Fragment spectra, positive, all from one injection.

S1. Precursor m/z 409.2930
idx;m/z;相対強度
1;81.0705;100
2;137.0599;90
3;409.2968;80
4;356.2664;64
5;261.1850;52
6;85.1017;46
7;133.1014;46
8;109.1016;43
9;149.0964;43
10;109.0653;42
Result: Ion formula probably C24H41O5+. This scan alone may not settle the call. Estimated probability 0.82. Eluted at 302 s.
Annotated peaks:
81.0705: C6H9+
85.1017: C6H13+
109.0653: C7H9O+
109.1016: C8H13+
133.1014: C10H13+
137.0599: C8H9O2+
149.0964: C10H13O+
261.1850: C17H25O2+
409.2968: C24H41O5+ precursor

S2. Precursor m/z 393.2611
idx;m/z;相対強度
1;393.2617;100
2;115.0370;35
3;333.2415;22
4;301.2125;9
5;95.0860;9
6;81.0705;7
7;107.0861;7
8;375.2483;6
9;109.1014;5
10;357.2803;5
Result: Ion formula probably C21H38NaO5+. Estimated probability 0.65. Eluted at 302 s.
Annotated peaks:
81.0705: C6H9+
95.0860: C7H11+
107.0861: C8H11+
109.1014: C8H13+
115.0370: C3H8NaO3+
333.2415: C19H34NaO3+ loss of C2H4O2
393.2617: C21H38NaO5+ precursor

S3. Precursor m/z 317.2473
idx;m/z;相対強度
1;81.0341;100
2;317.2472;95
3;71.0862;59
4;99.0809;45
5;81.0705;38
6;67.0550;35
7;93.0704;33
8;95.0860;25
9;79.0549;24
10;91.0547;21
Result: By mass alone: 99.0809 C6H11O+, 95.0860 C7H11+, 93.0704 C7H9+, 91.0547 C7H7+, 81.0705 C6H9+, 81.0341 C5H5O+, 79.0549 C6H7+, 71.0862 C5H11+, 67.0550 C5H7+. Possible markers: 91.0547 (benzyl or tropylium). Formula: undetermined. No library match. Eluted at 304 s.

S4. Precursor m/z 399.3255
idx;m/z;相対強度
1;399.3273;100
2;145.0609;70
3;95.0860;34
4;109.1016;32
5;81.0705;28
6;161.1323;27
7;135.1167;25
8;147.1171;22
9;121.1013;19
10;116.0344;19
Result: The ion is C27H43O2+. Class: Steroids and steroid derivatives. Estimated probability 1.00. Eluted at 305 s.
Structure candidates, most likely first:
11% 3beta,7beta-Dihydroxy-5beta-cholestan-26-oic acid, CC(CCCC(C)C1CCC2C3C(O)CC4CC(O)CCC4(C)C3CCC12C)C(=O)O as [M+H-2H2O]+
10% 3-hydroxy-5-cholestenoic acid, CC(CCCC(C)C1CCC2C3CC=C4CC(O)CCC4(C)C3CCC12C)C(=O)O as [M+H-H2O]+
79% none of these
Annotated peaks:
81.0705: C6H9+
95.0860: C7H11+
109.1016: C8H13+
121.1013: C9H13+
135.1167: C10H15+
147.1171: C11H15+
161.1323: C12H17+
399.3273: C27H43O2+ precursor

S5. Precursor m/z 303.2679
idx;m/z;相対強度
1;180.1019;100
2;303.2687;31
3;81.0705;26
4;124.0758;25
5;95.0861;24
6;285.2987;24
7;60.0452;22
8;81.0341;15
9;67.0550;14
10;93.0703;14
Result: The ion is C21H35O+. Eluted at 306 s.

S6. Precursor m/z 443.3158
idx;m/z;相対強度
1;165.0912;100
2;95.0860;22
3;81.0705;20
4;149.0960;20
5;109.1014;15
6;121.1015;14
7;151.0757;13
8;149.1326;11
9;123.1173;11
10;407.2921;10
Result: Ion formula probably C28H43O4+. Class: Prenol lipids. This scan alone may not settle the call. Estimated probability 0.89. Eluted at 306 s.
Annotated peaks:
81.0705: C6H9+
95.0860: C7H11+
109.1014: C8H13+
121.1015: C9H13+
123.1173: C9H15+
149.0960: C10H13O+
149.1326: C11H17+
151.0757: C9H11O2+
165.0912: C10H13O2+

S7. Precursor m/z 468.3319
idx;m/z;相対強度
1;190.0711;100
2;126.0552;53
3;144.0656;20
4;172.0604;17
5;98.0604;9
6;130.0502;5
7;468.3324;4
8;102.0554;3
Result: By mass alone: 144.0656 C6H10NO3+, 130.0502 C5H8NO3+, 126.0552 C6H8NO2+, 98.0604 C5H8NO+. Formula: undetermined. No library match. Eluted at 307 s.

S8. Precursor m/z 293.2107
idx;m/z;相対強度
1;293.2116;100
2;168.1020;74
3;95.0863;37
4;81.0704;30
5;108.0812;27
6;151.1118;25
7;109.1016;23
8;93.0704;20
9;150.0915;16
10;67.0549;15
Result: The ion is C18H29O3+. Estimated probability 0.97. Eluted at 308 s.
Annotated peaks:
67.0549: C5H7+
81.0704: C6H9+
93.0704: C7H9+
95.0863: C7H11+
109.1016: C8H13+
151.1118: C10H15O+
293.2116: C18H29O3+ precursor

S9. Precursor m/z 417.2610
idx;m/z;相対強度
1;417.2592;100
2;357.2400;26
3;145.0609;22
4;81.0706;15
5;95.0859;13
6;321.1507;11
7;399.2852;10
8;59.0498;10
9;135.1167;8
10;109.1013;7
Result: Mass differences fit C2H4O2 to 357.2400. By mass alone: 145.0609 C5H9N2O3+, 135.1167 C10H15+, 109.1013 C8H13+, 95.0859 C7H11+, 81.0706 C6H9+, 59.0498 C3H7O+. Formula: undetermined. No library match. Eluted at 311 s.

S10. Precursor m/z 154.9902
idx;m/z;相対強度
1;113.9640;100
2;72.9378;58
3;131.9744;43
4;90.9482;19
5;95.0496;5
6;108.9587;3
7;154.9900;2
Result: Likely inorganic or metal-containing ion. Estimated probability 0.80. Eluted at 312 s.

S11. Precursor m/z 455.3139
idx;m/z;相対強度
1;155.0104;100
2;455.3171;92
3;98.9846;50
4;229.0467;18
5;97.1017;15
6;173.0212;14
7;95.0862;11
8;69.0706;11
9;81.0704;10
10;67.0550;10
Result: By mass alone: 97.1017 C7H13+, 95.0862 C7H11+, 81.0704 C6H9+, 69.0706 C5H9+, 67.0550 C5H7+. Formula candidates: C22H48O7P+, score 0.18. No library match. Eluted at 313 s.

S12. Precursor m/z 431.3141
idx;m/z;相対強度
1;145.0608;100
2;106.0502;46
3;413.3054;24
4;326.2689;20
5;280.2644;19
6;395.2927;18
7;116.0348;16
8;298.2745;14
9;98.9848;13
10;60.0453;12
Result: Ion formula probably C27H43O4+. This scan alone may not settle the call. Some main peaks are unassigned, so the spectrum may be mixed. Eluted at 314 s.

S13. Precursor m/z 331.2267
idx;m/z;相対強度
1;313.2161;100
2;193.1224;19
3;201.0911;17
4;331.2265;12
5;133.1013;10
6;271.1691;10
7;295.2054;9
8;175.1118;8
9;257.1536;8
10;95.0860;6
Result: [M+H]+ of C21H30O3; a weak lead is 11-Hydroxy-THC, CCCCCc1cc(O)c2c(c1)OC(C)(C)C1CCC(CO)=CC21 or something close to it. Estimated probability 0.69. Eluted at 319 s.
Structure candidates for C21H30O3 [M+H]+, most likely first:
37% 11-Hydroxy-THC, CCCCCc1cc(O)c2c(c1)OC(C)(C)C1CCC(CO)=CC21
18% 7-Hydroxycannabidiol, C=C(C)C1CCC(CO)=CC1c1c(O)cc(CCCCC)cc1O
11% 8-Hydroxy-delta-9-THC, CCCCCc1cc(O)c2c(c1)OC(C)(C)C1CC(O)C(C)=CC21
9% 6beta-hydroxycannabidiol, C=C(C)C1CC(O)C(C)=CC1c1c(O)cc(CCCCC)cc1O
4% CCCCCc1cc(O)c2c(c1)OC(C)(C)C1CC=C(C)C(O)C21
21% none of these
Annotated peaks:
95.0860: C7H11+
133.1013: C10H13+
175.1118: C12H15O+
193.1224: C12H17O2+
201.0911: C13H13O2+
257.1536: C17H21O2+ loss of C4H10O
271.1691: C18H23O2+ loss of C3H8O
295.2054: C21H27O+ loss of 2 H2O
313.2161: C21H29O2+ loss of H2O
331.2265: C21H31O3+ precursor

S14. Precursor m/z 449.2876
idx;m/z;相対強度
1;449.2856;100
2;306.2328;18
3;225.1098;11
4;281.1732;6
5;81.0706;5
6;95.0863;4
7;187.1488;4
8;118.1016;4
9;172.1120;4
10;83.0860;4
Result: By mass alone: 172.1120 C12H14N+, 95.0863 C7H11+, 83.0860 C6H11+, 81.0706 C6H9+. Formula candidates: C24H42NaO6+, score 0.17. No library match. Eluted at 321 s.

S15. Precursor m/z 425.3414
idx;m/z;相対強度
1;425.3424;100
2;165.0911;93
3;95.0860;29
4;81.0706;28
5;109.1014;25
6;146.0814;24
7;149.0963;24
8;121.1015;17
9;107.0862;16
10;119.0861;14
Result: [M+H]+ of C29H44O2; a weak lead is alpha-Tocotrienol, CC(C)=CCCC(C)=CCCC(C)=CCCC1(C)CCc2c(C)c(O)c(C)c(C)c2O1 or something close to it. Estimated probability 0.51. Eluted at 323 s.
Structure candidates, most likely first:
46% alpha-Tocotrienol, CC(C)=CCCC(C)=CCCC(C)=CCCC1(C)CCc2c(C)c(O)c(C)c(C)c2O1 as [M+H]+
7% C=C(CCC=C(C)CCC=C(C)CCC=C(C)C)CCc1c(C)c(O)c(C)c(C)c1O as [M+H]+
5% CC(C)=CCCC(C)=CCCC(C)=CCCC(C)(O)CCc1c(C)c(O)c(C)c(C)c1O as [M+H-H2O]+
4% C=CC(=C(C)CCC=C(C)CCCC(C)C)C1(C)CCc2c(C)c(O)c(C)c(C)c2O1 as [M+H]+
4% CC(C)=CCCC(C)=CCCC(C)=CCCC(C)(O)CCc1c(C)c(C)c(O)c(O)c1C as [M+H-H2O]+
34% none of these
Annotated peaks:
81.0706: C6H9+
95.0860: C7H11+
107.0862: C8H11+
109.1014: C8H13+
119.0861: C9H11+
121.1015: C9H13+
149.0963: C10H13O+
165.0911: C10H13O2+
425.3424: C29H45O2+ precursor

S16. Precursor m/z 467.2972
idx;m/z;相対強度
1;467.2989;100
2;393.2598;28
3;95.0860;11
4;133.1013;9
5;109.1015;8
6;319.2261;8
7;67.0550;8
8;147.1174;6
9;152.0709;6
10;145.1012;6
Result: By mass alone: 152.0709 C8H10NO2+, 147.1174 C11H15+, 145.1012 C11H13+, 133.1013 C10H13+, 109.1015 C8H13+, 95.0860 C7H11+, 67.0550 C5H7+. Formula: undetermined. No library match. Eluted at 323 s.

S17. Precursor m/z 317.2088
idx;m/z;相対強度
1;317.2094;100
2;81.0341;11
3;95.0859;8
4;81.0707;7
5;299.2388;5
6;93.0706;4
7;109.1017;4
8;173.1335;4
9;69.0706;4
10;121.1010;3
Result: Ion C18H30NaO3+, likely [M+Na]+ of C18H30O3; structure open. This scan alone may not settle the call. Estimated probability 0.80. Eluted at 325 s.
Annotated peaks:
69.0706: C5H9+
81.0341: C5H5O+
81.0707: C6H9+
93.0706: C7H9+
95.0859: C7H11+
109.1017: C8H13+
121.1010: C9H13+
173.1335: C13H17+
317.2094: C18H30NaO3+ precursor

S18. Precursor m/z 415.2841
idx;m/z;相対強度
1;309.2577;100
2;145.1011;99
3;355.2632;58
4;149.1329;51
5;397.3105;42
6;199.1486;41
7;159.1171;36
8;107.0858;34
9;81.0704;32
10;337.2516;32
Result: Ion formula probably C26H39O4+. Class: Steroids and steroid derivatives. Estimated probability 0.70. Eluted at 326 s.
Structure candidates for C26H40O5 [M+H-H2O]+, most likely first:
21% CC(=O)OC1CCC2(C)C(CCC3C2CC(=O)C2(C)C(C(C)CCC(=O)O)CCC32)C1
79% none of these
Annotated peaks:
81.0704: C6H9+
107.0858: C8H11+
145.1011: C11H13+
149.1329: C11H17+
159.1171: C12H15+
199.1486: C15H19+
309.2577: C23H33+
355.2632: C24H35O2+ loss of C2H4O2

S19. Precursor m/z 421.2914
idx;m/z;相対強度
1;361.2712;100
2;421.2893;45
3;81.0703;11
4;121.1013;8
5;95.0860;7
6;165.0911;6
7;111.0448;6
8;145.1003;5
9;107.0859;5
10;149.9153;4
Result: Ion formula probably C23H42NaO5+. Eluted at 327 s.
Annotated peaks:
81.0703: C6H9+
95.0860: C7H11+
107.0859: C8H11+
111.0448: C6H7O2+
121.1013: C9H13+
165.0911: C10H13O2+
361.2712: C21H38NaO3+ loss of C2H4O2
421.2893: C23H42NaO5+ precursor

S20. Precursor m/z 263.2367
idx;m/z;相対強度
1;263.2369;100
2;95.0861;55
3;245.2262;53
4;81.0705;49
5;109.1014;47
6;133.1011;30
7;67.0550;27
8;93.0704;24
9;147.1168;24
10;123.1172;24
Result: The ion is C18H31O+. Class: Fatty Acyls. Estimated probability 1.00. Eluted at 328 s.
Annotated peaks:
67.0550: C5H7+
81.0705: C6H9+
93.0704: C7H9+
95.0861: C7H11+
109.1014: C8H13+
123.1172: C9H15+
133.1011: C10H13+
147.1168: C11H15+
245.2262: C18H29+ loss of H2O
263.2369: C18H31O+ precursor

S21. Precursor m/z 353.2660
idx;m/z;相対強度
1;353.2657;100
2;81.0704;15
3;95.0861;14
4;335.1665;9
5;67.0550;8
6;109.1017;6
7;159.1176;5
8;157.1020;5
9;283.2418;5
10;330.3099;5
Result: By mass alone: 109.1017 C8H13+, 95.0861 C7H11+, 81.0704 C6H9+, 67.0550 C5H7+. Formula: undetermined. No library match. Eluted at 333 s.

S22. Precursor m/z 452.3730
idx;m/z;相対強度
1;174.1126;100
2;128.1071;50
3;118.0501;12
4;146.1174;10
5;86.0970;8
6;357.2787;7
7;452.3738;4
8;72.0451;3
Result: Ion formula probably C27H50NO4+. This scan alone may not settle the call. Estimated probability 0.87. Eluted at 336 s.
Annotated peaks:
174.1126: C8H16NO3+
357.2787: C24H37O2+ loss of C3H13NO2
452.3738: C27H50NO4+ precursor

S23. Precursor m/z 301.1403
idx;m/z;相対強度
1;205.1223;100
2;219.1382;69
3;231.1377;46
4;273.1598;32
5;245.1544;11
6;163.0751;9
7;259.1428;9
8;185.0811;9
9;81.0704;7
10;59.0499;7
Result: Ion formula probably C16H22NaO4+. This scan alone may not settle the call. Estimated probability 0.79. Eluted at 339 s.
Annotated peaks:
59.0499: C3H7O+
81.0704: C6H9+
163.0751: C10H11O2+
185.0811: C9H13O4+
205.1223: C13H17O2+ loss of C3H5NaO2
219.1382: C14H19O2+ loss of C2H3NaO2
231.1377: C15H19O2+ loss of CH3NaO2

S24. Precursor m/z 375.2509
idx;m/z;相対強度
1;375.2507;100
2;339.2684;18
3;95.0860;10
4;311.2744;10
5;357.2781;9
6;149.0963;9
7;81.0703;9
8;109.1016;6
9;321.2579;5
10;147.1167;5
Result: By mass alone: 149.0963 C10H13O+, 147.1167 C11H15+, 109.1016 C8H13+, 95.0860 C7H11+, 81.0703 C6H9+. Formula: undetermined. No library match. Eluted at 339 s.

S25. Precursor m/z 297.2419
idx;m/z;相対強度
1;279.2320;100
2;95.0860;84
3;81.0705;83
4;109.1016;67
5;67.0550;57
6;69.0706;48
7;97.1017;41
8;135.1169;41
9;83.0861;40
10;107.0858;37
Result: Tentatively the lipid FA 18:1;O2 (C18H34O4, [M+H-H2O]+). Estimated probability 0.54. Eluted at 340 s.
Annotated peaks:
67.0550: C5H7+
69.0706: C5H9+
81.0705: C6H9+
83.0861: C6H11+
95.0860: C7H11+
97.1017: C7H13+
107.0858: C8H11+
109.1016: C8H13+
135.1169: C10H15+
279.2320: C18H31O2+ loss of H2O

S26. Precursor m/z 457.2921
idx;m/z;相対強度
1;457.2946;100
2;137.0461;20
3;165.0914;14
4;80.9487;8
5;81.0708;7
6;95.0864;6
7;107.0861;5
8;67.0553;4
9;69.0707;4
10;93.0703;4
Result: Ion C26H42NaO5+, likely [M+Na]+ of C26H42O5; structure open. This scan alone may not settle the call. Estimated probability 0.79. Eluted at 342 s.
Annotated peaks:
67.0553: C5H7+
69.0707: C5H9+
81.0708: C6H9+
93.0703: C7H9+
95.0864: C7H11+
107.0861: C8H11+
165.0914: C10H13O2+
457.2946: C26H42NaO5+ precursor

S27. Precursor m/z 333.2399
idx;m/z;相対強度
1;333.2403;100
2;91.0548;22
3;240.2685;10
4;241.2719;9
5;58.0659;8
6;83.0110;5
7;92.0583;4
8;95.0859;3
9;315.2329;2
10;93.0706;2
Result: The ion is C19H34NaO3+. This ion alone may not settle the call. Eluted at 343 s.

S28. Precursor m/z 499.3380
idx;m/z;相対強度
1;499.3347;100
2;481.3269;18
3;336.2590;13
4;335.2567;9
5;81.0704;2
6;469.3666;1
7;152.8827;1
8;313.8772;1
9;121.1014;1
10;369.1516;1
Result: By mass alone: 121.1014 C9H13+, 81.0704 C6H9+. Formula: undetermined. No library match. Eluted at 344 s.

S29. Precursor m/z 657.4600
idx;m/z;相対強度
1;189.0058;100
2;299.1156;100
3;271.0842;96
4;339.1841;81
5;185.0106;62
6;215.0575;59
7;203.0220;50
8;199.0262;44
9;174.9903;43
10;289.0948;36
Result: Formula candidates: C35H66N2O7P+, score 0.52. The first would be C35H65N2O7P as [M+H]+. Assuming C35H66N2O7P+: main product ions: 339.1841 C17H28N2O3P+, 299.1156 C13H20N2O4P+, 289.0948 C11H18N2O5P+, 271.0842 C11H16N2O4P+, 203.0220 C6H8N2O4P+, 199.0262 C7H8N2O3P+, 189.0058 C5H6N2O4P+, 185.0106 C6H6N2O3P+, 174.9903 C4H4N2O4P+. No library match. Eluted at 348 s.

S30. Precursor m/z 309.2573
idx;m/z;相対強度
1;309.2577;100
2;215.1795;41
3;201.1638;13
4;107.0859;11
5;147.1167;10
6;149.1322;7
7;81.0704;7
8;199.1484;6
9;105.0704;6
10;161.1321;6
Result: Ion formula probably C23H33+. Estimated probability 0.78. Eluted at 353 s.
Annotated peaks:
81.0704: C6H9+
105.0704: C8H9+
107.0859: C8H11+
147.1167: C11H15+
149.1322: C11H17+
161.1321: C12H17+
199.1484: C15H19+
201.1638: C15H21+
215.1795: C16H23+ loss of C7H10
309.2577: C23H33+ precursor

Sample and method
Organism: Homo sapiens
Instrument: Q Exactive
Sample metadata: time: visit T2; clinical group: rheumatoid arthritis; treatment: anti-inflammatory diet; extract: methanol-water (1:1); method: C18 reverse phase, ESI positive, Q Exactive; material: feces
Study: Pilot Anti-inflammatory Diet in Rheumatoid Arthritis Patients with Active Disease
